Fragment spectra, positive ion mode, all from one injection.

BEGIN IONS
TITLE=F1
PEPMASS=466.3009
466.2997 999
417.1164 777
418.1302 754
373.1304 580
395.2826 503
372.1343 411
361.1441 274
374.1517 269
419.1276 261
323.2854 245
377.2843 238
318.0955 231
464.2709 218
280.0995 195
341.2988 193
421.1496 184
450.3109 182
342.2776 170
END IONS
Ion formula C26H44NO4S+; adduct and structure open. Another ion of the same compound would help confirm this. Much of the strong signal is not assigned to this ion. tR 19.1 min.

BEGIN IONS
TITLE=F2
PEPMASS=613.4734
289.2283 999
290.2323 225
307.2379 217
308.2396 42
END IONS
Formula candidates: C41H61N2O2+ (96% of fragment height). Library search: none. tR 20.5 min.

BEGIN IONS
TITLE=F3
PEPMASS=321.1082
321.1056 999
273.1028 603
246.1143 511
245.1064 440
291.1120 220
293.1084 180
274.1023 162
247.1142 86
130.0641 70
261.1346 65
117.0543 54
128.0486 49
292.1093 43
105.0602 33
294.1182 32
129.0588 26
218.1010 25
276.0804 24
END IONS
Neutral losses: CH4S to 273.1028. Low-mass fragments fit 117.0543 C5H9O3+. No confident formula. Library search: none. tR 20.0 min.

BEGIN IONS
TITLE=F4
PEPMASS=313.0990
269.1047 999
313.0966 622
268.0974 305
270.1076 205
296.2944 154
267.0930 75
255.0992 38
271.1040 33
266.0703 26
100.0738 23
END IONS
Formula candidates: C20H13N2O2+ (53% of fragment height). Top candidate: [M+H]+ of C20H12N2O2. If C20H13N2O2+: peaks explained: 269.1047 C19H13N2+, 267.0930 C19H11N2+. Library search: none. tR 18.9 min.

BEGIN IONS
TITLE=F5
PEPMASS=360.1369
314.1273 999 C20H16N3O+ loss of CH2O2
360.1327 643 C21H18N3O3+ (precursor)
315.1303 275
167.0603 32
316.1338 29
296.1131 24
103.0439 24
140.0472 22
END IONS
Tentatively O=C(NC(Cc1ccccc1)C(=O)O)c1nccc2c1[nH]c1ccccc12 (C21H17N3O3, [M+H]+). Estimated probability 0.65. tR 19.6 min.
Candidates for C21H17N3O3 [M+H]+, with the chance of each: 0.65 O=C(NC(Cc1ccccc1)C(=O)O)c1nccc2c1[nH]c1ccccc12; 0.04 O=C(NC(Cc1ccccc1)C(=O)O)c1cc2c(cn1)[nH]c1ccccc12; 0.31 other

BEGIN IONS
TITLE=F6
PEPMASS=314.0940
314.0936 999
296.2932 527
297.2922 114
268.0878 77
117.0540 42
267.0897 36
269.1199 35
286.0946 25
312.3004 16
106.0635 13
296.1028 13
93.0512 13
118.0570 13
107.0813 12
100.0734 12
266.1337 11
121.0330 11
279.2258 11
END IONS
Neutral losses: CH2O2 to 268.0878. Low-mass fragments fit 117.0540 C5H9O3+. No confident formula. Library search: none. tR 19.3 min.

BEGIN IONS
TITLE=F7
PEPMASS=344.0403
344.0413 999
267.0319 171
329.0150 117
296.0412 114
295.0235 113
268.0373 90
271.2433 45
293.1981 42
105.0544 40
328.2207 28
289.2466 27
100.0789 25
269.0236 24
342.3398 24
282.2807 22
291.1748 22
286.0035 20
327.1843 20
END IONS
Low-mass fragments fit 105.0544 C4H9O3+. Formula candidates: C16H10NO8+ (50% of fragment height). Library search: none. tR 19.3 min.

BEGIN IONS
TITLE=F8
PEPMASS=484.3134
466.2943 999 C26H44NO4S+ loss of H2O
467.2933 196
323.2785 174 C21H39S+
341.2797 167
468.2933 104
305.2157 68 C16H33O3S+
109.0990 50
464.3693 50
342.2852 50
324.2830 49
126.0215 48 C2H8NO3S+
276.1284 45 C12H22NO4S+
347.1199 44
356.2073 42
418.1510 38
302.1461 38
107.0875 37
343.2885 34
END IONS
Tentatively Taurolithocholic acid, CC(CCC(=O)NCCS(=O)(=O)O)C1CCC2C3CCC4CC(O)CCC4(C)C3CCC12C or a related isomer (C26H45NO5S, [M+H]+). Class: Steroids and steroid derivatives. Estimated probability 0.69. tR 19.1 min.
Candidates for C26H45NO5S [M+H]+, with the chance of each: 0.26 Taurolithocholic acid, CC(CCC(=O)NCCS(=O)(=O)O)C1CCC2C3CCC4CC(O)CCC4(C)C3CCC12C; 0.15 CC(CCC(=O)NCCS(=O)(=O)O)C1CCC2C3C(O)CC4CCCCC4(C)C3CCC12C; 0.59 other

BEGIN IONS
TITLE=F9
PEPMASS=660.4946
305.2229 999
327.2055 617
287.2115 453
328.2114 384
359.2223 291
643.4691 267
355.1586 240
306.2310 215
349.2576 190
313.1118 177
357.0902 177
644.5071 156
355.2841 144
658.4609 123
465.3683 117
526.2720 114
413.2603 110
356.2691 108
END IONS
Neutral losses: NH3 to 643.4691. Formula candidates: C36H71NO7P+ (89% of fragment height). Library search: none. tR 18.9 min.

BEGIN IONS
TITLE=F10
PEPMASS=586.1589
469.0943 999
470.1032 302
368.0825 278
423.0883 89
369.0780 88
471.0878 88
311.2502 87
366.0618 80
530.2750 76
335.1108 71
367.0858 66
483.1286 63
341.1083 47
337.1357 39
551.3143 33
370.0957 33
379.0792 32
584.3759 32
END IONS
Formula candidates: C28H28NO13+ (82% of fragment height). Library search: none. tR 20.2 min.

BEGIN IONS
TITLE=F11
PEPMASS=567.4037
414.2997 999
415.3010 292
532.3613 165 C31H50NO6+ loss of H2O + NH3
432.3118 92 C26H42NO4+
550.3654 85
565.4456 67
533.3522 42
416.2946 42
105.0609 40
551.4283 30
321.2464 27
551.3405 23
339.2871 23
433.3066 22
295.2522 22
399.1780 20
END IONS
Ion formula probably C31H55N2O7+. Estimated probability 0.57. tR 19.4 min.

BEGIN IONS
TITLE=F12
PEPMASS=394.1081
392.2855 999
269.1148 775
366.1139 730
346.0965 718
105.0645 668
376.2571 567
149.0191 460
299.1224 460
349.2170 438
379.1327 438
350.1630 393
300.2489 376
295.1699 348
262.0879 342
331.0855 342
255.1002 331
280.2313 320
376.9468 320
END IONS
Neutral losses: CO to 366.1139. Low-mass fragments fit 105.0645 C3H9N2O2+. No confident formula. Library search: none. tR 20.2 min.

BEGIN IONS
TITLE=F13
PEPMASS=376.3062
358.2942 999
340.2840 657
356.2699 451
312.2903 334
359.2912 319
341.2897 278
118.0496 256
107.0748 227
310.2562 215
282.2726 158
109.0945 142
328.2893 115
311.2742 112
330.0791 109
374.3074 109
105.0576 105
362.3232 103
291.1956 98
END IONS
Neutral losses: H2O to 358.2942, 2 H2O to 340.2840, CH2O2 + H2O to 312.2903. Low-mass fragments fit 118.0496 C4H8NO3+. No confident formula. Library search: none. tR 19.7 min.

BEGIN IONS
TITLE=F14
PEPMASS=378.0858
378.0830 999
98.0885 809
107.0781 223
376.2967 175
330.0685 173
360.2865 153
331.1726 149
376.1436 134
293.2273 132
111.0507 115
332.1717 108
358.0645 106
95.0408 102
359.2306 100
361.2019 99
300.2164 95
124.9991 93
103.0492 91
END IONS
Ion formula C21H13N3NaO3+; adduct and structure open. Another ion of the same compound would help confirm this. Much of the strong signal is not assigned to this ion. tR 19.1 min.

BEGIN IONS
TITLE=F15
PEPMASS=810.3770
431.1872 999
345.1473 657 C23H21O3+
346.1529 463 C15H24NO8+
794.3415 455 C35H56NO19+ loss of CH4
363.1577 439 C23H23O4+
517.2145 436 C20H37O15+
327.1368 429 C23H19O2+
518.2291 408 C23H36NO12+
708.3171 373 C35H50NO14+
432.1874 350 C19H30NO10+
450.2190 315 C16H36NO13+
603.2501 287 C24H43O17+
535.2347 260 C24H39O13+
793.3501 260 C36H57O19+ loss of NH3
328.1490 255
414.1594 234
707.3179 223 C32H51O17+
449.2040 218 C20H33O11+
END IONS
Ion formula probably C36H60NO19+. Another ion of the same compound would help confirm this. Estimated probability 0.51. tR 19.2 min.

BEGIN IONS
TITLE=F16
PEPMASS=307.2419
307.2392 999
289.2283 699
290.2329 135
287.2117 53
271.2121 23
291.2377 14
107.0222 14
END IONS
Ion formula probably C16H36O3P+. Estimated probability 0.66. tR 19.5 min.

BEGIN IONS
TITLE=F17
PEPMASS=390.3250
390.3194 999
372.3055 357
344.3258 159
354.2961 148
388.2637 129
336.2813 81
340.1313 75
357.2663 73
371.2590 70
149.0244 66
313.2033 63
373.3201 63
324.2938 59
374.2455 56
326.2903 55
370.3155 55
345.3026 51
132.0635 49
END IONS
Neutral losses: HF to 370.3155, CH3NO to 345.3026. No confident formula. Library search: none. tR 19.8 min.

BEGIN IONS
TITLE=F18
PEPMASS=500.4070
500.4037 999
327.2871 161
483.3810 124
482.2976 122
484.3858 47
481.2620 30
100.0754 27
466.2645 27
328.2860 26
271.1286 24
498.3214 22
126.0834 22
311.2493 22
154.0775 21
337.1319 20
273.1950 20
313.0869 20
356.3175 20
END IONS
Neutral losses: NH3 to 483.3810. No confident formula. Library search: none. tR 19.7 min.

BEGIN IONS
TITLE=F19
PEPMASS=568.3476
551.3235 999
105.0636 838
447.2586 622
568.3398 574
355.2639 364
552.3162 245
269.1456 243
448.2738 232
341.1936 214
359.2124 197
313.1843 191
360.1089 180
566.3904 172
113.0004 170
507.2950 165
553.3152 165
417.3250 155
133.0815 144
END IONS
Neutral losses: NH3 to 551.3235. No confident formula. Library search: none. tR 19.7 min.

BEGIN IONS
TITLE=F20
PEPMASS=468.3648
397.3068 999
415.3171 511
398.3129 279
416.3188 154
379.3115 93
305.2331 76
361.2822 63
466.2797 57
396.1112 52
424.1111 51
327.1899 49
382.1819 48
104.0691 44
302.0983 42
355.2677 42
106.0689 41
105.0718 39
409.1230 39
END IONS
No confident formula. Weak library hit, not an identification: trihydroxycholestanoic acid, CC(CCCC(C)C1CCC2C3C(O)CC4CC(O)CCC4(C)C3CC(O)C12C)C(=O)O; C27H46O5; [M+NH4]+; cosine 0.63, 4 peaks. tR 18.9 min.

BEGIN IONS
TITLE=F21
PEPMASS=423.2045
280.1449 999 C17H18N3O+
308.1406 196 C18H18N3O2+
423.2007 140 C23H27N4O4+ (precursor)
281.1445 89
309.1321 88 C17H17N4O2+
387.2268 77
407.2791 51
421.3044 50
351.2452 50
105.0707 45 C8H9+
405.2637 40
355.2704 39
405.1156 39
371.2390 38
285.2370 37
277.2230 33
370.2412 32
119.0799 31
END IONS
C23H27N4O4+; most likely C23H26N4O4 as [M+H]+. No structure assigned. This scan alone may not settle the call. Estimated probability 0.91. tR 19.0 min.
Candidates for C23H26N4O4 [M+H]+, with the chance of each: 0.17 CCC(C)C(NC(=O)c1cc2c(cn1)[nH]c1ccccc12)C(=O)N1CCCC1C(=O)O; 0.13 CC(C)CC(NC(=O)c1cc2c(cn1)[nH]c1ccccc12)C(=O)N1CCCC1C(=O)O; 0.70 other

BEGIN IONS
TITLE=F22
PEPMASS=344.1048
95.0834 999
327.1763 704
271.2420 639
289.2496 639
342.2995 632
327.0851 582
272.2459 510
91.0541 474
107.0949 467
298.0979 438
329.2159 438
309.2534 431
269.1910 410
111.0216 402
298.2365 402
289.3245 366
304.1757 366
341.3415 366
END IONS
Neutral losses: CH2O2 to 298.0979. No confident formula. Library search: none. tR 20.0 min.

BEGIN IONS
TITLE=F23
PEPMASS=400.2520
364.2264 999 C24H30NO2+ loss of 2 H2O
382.2372 925 C24H32NO3+ loss of H2O
365.2319 403
383.2402 281
150.0521 154
105.0642 138
336.2291 125
357.2782 121
340.2723 113
398.3356 101
107.0757 80
104.0572 68
384.0753 61
346.2066 54
384.2719 53
354.2275 49
135.1063 45
358.2781 45
END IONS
C24H34NO4+; most likely C24H33NO4 as [M+H]+. No structure assigned. Estimated probability 0.82. tR 20.3 min.
Candidates for C24H33NO4 [M+H]+, with the chance of each: 0.12 CC(=CCCC(C)=CCc1cc(C(=O)O)ccc1N)CCC=C(C)CCC(=O)O (in silico); 0.88 other

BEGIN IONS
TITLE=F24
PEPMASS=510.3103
394.2119 999 C23H28N3O3+
120.0783 955
346.2108 742 C19H28N3O3+
295.1418 417
465.2837 369 C27H37N4O3+ loss of CH3NO
414.2986 200 C26H40NO3+ loss of C2N4O
347.2154 193
395.2137 186
493.2733 177
301.1869 116 C13H25N4O4+
466.2892 102
494.2709 97
267.1520 93 C17H19N2O+
415.2981 90 C25H39N2O3+ loss of C3HN3O
121.0812 84
349.1902 83
296.1523 81 C16H18N5O+
396.2175 73
END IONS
C28H40N5O4+; most likely C28H39N5O4 as [M+H]+. No structure assigned. Estimated probability 0.74. tR 20.5 min.

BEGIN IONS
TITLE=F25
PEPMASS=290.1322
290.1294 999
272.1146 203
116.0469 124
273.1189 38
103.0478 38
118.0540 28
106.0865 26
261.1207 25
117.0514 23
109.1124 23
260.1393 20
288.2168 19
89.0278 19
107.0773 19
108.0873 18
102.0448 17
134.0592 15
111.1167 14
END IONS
Low-mass fragments fit 111.1167 C8H15+, 106.0865 C4H12NO2+. No confident formula. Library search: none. tR 19.7 min.

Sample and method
The study covers: Salinispora, Pseudomonas stutzeri, Pseudomonas plecoglossicida, Bacillus velezensis
Acquired on: micrOTOF-Q II
Preparation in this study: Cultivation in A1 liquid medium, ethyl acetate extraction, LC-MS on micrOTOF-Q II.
This injection: extract: ethyl acetate; medium: A1 liquid medium; material: culture extract
Project: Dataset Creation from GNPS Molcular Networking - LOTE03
